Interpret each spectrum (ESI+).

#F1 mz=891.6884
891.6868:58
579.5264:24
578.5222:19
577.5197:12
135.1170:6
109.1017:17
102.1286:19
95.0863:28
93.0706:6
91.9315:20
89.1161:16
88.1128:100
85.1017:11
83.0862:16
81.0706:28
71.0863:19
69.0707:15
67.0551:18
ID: Fragments with one fitting formula: 135.1170 C10H15+, 109.1017 C8H13+, 102.1286 C6H16N+, 95.0863 C7H11+, 93.0706 C7H9+, 88.1128 C5H14N+, 85.1017 C6H13+, 83.0862 C6H11+, 81.0706 C6H9+, 71.0863 C5H11+, 69.0707 C5H9+, 67.0551 C5H7+. Retention 15.9 min.

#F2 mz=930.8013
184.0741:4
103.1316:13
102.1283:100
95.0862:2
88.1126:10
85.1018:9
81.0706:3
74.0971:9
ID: Fragments with one fitting formula: 102.1283 C6H16N+, 88.1126 C5H14N+, 85.1018 C6H13+, 74.0971 C4H12N+. Retention 16.0 min.

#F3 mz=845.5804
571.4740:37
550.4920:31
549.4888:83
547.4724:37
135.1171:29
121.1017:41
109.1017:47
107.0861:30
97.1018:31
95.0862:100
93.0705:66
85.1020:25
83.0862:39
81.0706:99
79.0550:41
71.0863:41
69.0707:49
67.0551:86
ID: Fragments with one fitting formula: 135.1171 C10H15+, 121.1017 C9H13+, 109.1017 C8H13+, 107.0861 C8H11+, 97.1018 C7H13+, 95.0862 C7H11+, 93.0705 C7H9+, 85.1020 C6H13+, 83.0862 C6H11+, 81.0706 C6H9+, 79.0550 C6H7+, 71.0863 C5H11+, 69.0707 C5H9+, 67.0551 C5H7+. Retention 16.0 min.

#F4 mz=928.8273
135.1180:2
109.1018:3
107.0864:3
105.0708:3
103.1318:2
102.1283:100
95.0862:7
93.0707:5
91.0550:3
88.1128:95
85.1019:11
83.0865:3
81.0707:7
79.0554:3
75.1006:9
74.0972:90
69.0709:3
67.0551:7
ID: Tentative composition C59H110NO6+. Confidence 0.80. Retention 16.0 min.
Annotated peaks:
- 67.0551 = C5H7+
- 81.0707 = C6H9+
- 85.1019 = C6H13+
- 93.0707 = C7H9+
- 95.0862 = C7H11+

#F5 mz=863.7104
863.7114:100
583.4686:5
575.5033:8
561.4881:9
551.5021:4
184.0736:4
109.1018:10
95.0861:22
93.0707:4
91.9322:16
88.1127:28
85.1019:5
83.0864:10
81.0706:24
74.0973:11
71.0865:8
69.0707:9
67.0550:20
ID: Composition C54H96NaO6+; not identified further. Likely class: Glycerolipids. Confidence 0.97. Retention 16.0 min.
Annotated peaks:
- 67.0550 = C5H7+
- 69.0707 = C5H9+
- 71.0865 = C5H11+
- 81.0706 = C6H9+
- 83.0864 = C6H11+
- 85.1019 = C6H13+
- 93.0707 = C7H9+
- 95.0861 = C7H11+
- 109.1018 = C8H13+
- 184.0736 = C9H12O4+•
- 551.5021 = C33H68NaO4+
- 583.4686 = C36H64NaO4+
- 863.7114 = C54H96NaO6+ precursor

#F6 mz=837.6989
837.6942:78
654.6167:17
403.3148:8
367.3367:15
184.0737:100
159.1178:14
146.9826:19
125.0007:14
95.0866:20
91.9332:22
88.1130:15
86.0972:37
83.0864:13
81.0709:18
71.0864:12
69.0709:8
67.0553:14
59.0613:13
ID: Fragments with one fitting formula: 159.1178 C12H15+, 95.0866 C7H11+, 88.1130 C5H14N+, 86.0972 C5H12N+, 83.0864 C6H11+, 81.0709 C6H9+, 71.0864 C5H11+, 69.0709 C5H9+, 67.0553 C5H7+, 59.0613 C2H7N2+. Retention 16.0 min.

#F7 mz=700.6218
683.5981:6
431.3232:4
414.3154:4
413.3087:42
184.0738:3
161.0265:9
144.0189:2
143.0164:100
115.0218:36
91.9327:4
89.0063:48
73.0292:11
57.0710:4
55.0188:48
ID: Tentative composition C42H86NO4S+. Confidence 0.58. Retention 16.0 min.
Structure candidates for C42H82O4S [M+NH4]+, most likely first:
- CC(C)CCCCCCCCCCCCCCCOC(=O)CCSCCC(=O)OCCCCCCCCCCCCCCCC(C)C: 0.20
- octadecyl 3-(3-octadecoxy-3-oxopropyl)sulfanylpropanoate, CCCCCCCCCCCCCCCCCCOC(=O)CCSCCC(=O)OCCCCCCCCCCCCCCCCCC: 0.11
- CCCCCCCCC(CCCCCCCC)COC(=O)CCSCCC(=O)OCC(CCCCCCCC)CCCCCCCC: 0.07
- other: 0.62
Annotated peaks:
- 55.0188 = C3H3O+
- 73.0292 = C3H5O2+
- 89.0063 = C3H5OS+
- 115.0218 = C5H7OS+
- 143.0164 = C6H7O2S+

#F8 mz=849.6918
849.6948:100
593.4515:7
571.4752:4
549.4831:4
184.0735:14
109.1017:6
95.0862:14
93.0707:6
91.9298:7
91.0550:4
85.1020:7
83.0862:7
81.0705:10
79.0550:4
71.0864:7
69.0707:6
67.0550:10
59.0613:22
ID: Fragments with one fitting formula: 109.1017 C8H13+, 95.0862 C7H11+, 93.0707 C7H9+, 91.0550 C7H7+, 85.1020 C6H13+, 83.0862 C6H11+, 81.0705 C6H9+, 79.0550 C6H7+, 71.0864 C5H11+, 69.0707 C5H9+, 67.0550 C5H7+, 59.0613 C2H7N2+. Commonly read as 91.0550 (benzyl or tropylium), though other structures fit. Retention 16.0 min.

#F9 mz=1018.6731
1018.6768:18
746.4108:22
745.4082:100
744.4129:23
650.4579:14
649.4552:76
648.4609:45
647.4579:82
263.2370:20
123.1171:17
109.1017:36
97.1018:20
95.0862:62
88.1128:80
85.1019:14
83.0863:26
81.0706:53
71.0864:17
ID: Fragments with one fitting formula: 123.1171 C9H15+, 109.1017 C8H13+, 97.1018 C7H13+, 95.0862 C7H11+, 88.1128 C5H14N+, 85.1019 C6H13+, 83.0863 C6H11+, 81.0706 C6H9+, 71.0864 C5H11+. Retention 16.0 min.

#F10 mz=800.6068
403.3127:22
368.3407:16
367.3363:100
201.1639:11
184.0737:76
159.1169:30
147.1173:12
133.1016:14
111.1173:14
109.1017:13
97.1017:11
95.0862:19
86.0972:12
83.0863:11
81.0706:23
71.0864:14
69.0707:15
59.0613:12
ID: Fragments with one fitting formula: 147.1173 C11H15+, 133.1016 C10H13+, 111.1173 C8H15+, 109.1017 C8H13+, 97.1017 C7H13+, 95.0862 C7H11+, 86.0972 C5H12N+, 83.0863 C6H11+, 81.0706 C6H9+, 71.0864 C5H11+, 69.0707 C5H9+, 59.0613 C2H7N2+. Retention 16.0 min.

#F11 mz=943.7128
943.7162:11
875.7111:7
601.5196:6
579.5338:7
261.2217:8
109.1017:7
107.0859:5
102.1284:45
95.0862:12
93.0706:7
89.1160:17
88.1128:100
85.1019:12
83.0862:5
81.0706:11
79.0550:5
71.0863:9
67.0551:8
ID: Composition C59H100KO6+; not identified further. Another ion of the same compound would help confirm this. Much of the strong signal is not assigned to this ion. Retention 16.1 min.

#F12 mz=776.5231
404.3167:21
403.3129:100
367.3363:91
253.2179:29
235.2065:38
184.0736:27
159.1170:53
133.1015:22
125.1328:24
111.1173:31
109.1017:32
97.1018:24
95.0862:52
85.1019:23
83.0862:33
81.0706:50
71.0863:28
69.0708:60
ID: Fragments with one fitting formula: 159.1170 C12H15+, 133.1015 C10H13+, 125.1328 C9H17+, 111.1173 C8H15+, 109.1017 C8H13+, 97.1018 C7H13+, 95.0862 C7H11+, 85.1019 C6H13+, 83.0862 C6H11+, 81.0706 C6H9+, 71.0863 C5H11+, 69.0708 C5H9+. Retention 16.1 min.

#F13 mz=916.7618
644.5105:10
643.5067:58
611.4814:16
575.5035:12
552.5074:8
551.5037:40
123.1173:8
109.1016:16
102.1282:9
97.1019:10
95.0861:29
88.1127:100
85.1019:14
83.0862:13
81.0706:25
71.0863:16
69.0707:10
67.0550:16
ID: Fragments with one fitting formula: 123.1173 C9H15+, 109.1016 C8H13+, 102.1282 C6H16N+, 97.1019 C7H13+, 95.0861 C7H11+, 88.1127 C5H14N+, 85.1019 C6H13+, 83.0862 C6H11+, 81.0706 C6H9+, 71.0863 C5H11+, 69.0707 C5H9+, 67.0550 C5H7+. Retention 16.1 min.

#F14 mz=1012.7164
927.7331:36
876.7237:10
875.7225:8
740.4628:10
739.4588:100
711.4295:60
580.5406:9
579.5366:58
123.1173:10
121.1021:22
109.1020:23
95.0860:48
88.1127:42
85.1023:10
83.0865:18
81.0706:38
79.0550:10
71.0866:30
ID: Fragments with one fitting formula: 123.1173 C9H15+, 121.1021 C9H13+, 109.1020 C8H13+, 95.0860 C7H11+, 88.1127 C5H14N+, 85.1023 C6H13+, 83.0865 C6H11+, 81.0706 C6H9+, 79.0550 C6H7+, 71.0866 C5H11+. Retention 16.1 min.

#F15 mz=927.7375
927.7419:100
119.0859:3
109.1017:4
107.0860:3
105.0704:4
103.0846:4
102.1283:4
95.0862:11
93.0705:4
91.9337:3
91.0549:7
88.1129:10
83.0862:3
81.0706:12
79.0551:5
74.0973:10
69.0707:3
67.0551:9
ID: Tentative composition C59H100NaO6+. Retention 16.1 min.
Annotated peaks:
- 67.0551 = C5H7+
- 69.0707 = C5H9+
- 79.0551 = C6H7+
- 81.0706 = C6H9+
- 83.0862 = C6H11+
- 91.0549 = C7H7+
- 93.0705 = C7H9+
- 95.0862 = C7H11+
- 105.0704 = C8H9+
- 107.0860 = C8H11+
- 109.1017 = C8H13+
- 119.0859 = C9H11+
- 927.7419 = C59H100NaO6+ precursor

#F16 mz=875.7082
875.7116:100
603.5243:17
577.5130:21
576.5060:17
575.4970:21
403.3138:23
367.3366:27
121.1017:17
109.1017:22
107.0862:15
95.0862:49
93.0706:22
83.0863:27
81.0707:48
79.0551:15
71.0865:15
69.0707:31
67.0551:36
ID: Tentative composition C55H96NaO6+. Retention 16.1 min.
Annotated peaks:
- 67.0551 = C5H7+
- 69.0707 = C5H9+
- 71.0865 = C5H11+
- 79.0551 = C6H7+
- 81.0707 = C6H9+
- 83.0863 = C6H11+
- 93.0706 = C7H9+
- 95.0862 = C7H11+
- 107.0862 = C8H11+
- 109.1017 = C8H13+
- 121.1017 = C9H13+
- 875.7116 = C55H96NaO6+ precursor

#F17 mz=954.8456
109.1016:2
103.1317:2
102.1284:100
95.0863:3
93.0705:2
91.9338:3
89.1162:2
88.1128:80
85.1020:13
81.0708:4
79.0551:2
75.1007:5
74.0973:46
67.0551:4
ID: Fragments with one fitting formula: 102.1284 C6H16N+, 88.1128 C5H14N+, 85.1020 C6H13+, 74.0973 C4H12N+. Retention 16.1 min.

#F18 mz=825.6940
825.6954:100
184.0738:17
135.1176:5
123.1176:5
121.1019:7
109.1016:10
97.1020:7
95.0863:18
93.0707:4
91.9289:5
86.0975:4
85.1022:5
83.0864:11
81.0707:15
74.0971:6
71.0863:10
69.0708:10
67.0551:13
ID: Fragments with one fitting formula: 135.1176 C10H15+, 123.1176 C9H15+, 121.1019 C9H13+, 109.1016 C8H13+, 97.1020 C7H13+, 95.0863 C7H11+, 93.0707 C7H9+, 86.0975 C5H12N+, 85.1022 C6H13+, 83.0864 C6H11+, 81.0707 C6H9+, 74.0971 C4H12N+, 71.0863 C5H11+, 69.0708 C5H9+, 67.0551 C5H7+. Retention 16.1 min.

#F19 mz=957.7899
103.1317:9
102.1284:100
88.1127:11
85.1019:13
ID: Tentative composition C61H106NaO6+. Another ion of the same compound would help confirm this. Much of the strong signal is not assigned to this ion. Retention 16.1 min.

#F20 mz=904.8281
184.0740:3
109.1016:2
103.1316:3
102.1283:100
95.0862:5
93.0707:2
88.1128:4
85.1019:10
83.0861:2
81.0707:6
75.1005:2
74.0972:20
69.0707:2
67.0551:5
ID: Tentative composition C57H110NO6+. Confidence 0.86. Retention 16.1 min.
Annotated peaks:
- 67.0551 = C5H7+
- 81.0707 = C6H9+
- 85.1019 = C6H13+
- 95.0862 = C7H11+

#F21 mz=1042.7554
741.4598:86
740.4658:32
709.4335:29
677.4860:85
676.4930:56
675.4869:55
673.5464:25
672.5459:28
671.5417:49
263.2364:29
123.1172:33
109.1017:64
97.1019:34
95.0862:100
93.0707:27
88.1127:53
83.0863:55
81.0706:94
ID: Fragments with one fitting formula: 123.1172 C9H15+, 109.1017 C8H13+, 97.1019 C7H13+, 95.0862 C7H11+, 93.0707 C7H9+, 88.1127 C5H14N+, 83.0863 C6H11+, 81.0706 C6H9+. Retention 16.1 min.

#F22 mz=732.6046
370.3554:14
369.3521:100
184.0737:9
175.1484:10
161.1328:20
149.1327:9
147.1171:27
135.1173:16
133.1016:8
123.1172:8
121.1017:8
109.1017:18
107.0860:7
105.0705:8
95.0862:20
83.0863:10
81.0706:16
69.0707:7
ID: Fragments with one fitting formula: 161.1328 C12H17+, 149.1327 C11H17+, 147.1171 C11H15+, 135.1173 C10H15+, 133.1016 C10H13+, 123.1172 C9H15+, 121.1017 C9H13+, 109.1017 C8H13+, 107.0860 C8H11+, 105.0705 C8H9+, 95.0862 C7H11+, 83.0863 C6H11+, 81.0706 C6H9+, 69.0707 C5H9+. Retention 16.1 min.

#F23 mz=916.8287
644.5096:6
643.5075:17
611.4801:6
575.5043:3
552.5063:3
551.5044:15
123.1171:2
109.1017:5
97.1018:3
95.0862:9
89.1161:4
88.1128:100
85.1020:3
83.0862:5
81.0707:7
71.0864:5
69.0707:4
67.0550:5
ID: Fragments with one fitting formula: 95.0862 C7H11+, 88.1128 C5H14N+, 81.0707 C6H9+. Retention 16.2 min.

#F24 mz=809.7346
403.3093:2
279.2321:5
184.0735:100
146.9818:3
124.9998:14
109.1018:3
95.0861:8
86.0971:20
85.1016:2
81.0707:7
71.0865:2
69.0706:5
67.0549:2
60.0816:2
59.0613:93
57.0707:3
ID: Fragments with one fitting formula: 95.0861 C7H11+, 86.0971 C5H12N+, 81.0707 C6H9+, 69.0706 C5H9+, 59.0613 C2H7N2+. Retention 16.2 min.

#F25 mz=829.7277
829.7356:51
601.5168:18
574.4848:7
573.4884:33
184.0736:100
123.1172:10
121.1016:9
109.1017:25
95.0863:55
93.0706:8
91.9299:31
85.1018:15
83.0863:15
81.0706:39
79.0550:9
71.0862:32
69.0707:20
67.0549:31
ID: Fragments with one fitting formula: 123.1172 C9H15+, 121.1016 C9H13+, 109.1017 C8H13+, 95.0863 C7H11+, 93.0706 C7H9+, 85.1018 C6H13+, 83.0863 C6H11+, 81.0706 C6H9+, 79.0550 C6H7+, 71.0862 C5H11+, 69.0707 C5H9+, 67.0549 C5H7+. Retention 16.2 min.

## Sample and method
Sample origin: Homo sapiens
Acquired on: Q-Exactive
Preparation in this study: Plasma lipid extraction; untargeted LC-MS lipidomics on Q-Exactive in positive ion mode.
Clinical group: early-stage lung cancer
Material: plasma
Method: positive mode LC-MS, Q-Exactive
Project: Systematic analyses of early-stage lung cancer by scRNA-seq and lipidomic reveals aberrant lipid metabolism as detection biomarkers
